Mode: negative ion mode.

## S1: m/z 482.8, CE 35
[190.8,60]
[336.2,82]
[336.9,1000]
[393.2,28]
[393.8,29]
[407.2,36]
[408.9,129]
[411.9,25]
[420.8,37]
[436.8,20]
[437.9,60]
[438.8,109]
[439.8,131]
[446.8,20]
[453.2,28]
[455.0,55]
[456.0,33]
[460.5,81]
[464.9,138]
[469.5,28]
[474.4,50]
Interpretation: Likely inorganic or metal-containing ion. (p = 0.65). Retention time: 105.7 min.

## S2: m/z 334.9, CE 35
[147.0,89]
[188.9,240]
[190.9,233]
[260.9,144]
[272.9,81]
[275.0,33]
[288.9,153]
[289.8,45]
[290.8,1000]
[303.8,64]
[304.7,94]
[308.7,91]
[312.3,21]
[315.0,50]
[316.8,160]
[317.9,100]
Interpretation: Likely inorganic or metal-containing ion. (p = 0.65). Retention time: 105.8 min.

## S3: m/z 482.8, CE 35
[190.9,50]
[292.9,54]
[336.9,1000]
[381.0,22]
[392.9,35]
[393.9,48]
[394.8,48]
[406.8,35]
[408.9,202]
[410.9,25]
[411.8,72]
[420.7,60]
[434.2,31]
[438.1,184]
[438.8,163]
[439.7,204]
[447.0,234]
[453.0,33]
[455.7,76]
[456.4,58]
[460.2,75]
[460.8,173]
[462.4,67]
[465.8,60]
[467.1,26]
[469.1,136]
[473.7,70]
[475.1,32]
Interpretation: Likely inorganic or metal-containing ion. (p = 0.65). Retention time: 105.7 min.

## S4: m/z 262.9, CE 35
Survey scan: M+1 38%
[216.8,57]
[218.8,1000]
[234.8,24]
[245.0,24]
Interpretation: Likely inorganic or metal-containing ion. (p = 0.65). Retention time: 105.7 min.

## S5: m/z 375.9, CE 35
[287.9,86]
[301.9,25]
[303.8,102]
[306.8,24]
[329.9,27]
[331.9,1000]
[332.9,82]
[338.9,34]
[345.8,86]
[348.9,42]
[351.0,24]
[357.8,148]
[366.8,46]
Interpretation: Likely inorganic or metal-containing ion. (p = 0.65). Retention time: 105.8 min.

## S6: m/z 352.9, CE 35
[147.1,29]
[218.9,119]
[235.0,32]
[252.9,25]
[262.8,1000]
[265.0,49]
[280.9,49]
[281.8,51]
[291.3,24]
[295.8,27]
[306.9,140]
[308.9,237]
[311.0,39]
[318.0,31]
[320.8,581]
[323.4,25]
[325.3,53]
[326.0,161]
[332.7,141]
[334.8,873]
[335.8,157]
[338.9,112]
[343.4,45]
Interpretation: Likely inorganic or metal-containing ion. (p = 0.65). Retention time: 105.7 min.

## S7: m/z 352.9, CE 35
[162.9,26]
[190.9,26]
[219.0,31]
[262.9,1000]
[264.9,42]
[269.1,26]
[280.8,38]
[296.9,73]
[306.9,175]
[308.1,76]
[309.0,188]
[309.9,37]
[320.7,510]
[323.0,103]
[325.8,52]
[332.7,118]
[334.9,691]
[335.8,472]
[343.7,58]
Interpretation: Likely inorganic or metal-containing ion. (p = 0.65). Retention time: 105.6 min.

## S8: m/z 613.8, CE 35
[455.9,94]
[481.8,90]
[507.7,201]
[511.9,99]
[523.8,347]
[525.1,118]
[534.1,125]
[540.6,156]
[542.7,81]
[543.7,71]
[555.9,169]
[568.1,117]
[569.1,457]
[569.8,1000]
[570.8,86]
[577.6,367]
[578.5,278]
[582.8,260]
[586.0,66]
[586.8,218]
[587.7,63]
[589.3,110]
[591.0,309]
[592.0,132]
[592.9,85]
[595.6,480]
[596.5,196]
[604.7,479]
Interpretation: Likely inorganic or metal-containing ion. (p = 0.65). Retention time: 105.7 min.

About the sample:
Listed for the study as a whole: food metagenome, blank sample
MS platform: LTQ-FT (Thermo Fisher Scientific)
Run details: food: Tofu; organism: food metagenome
Project: Untargeted metabolome analysis of foods using LC-MS (1)
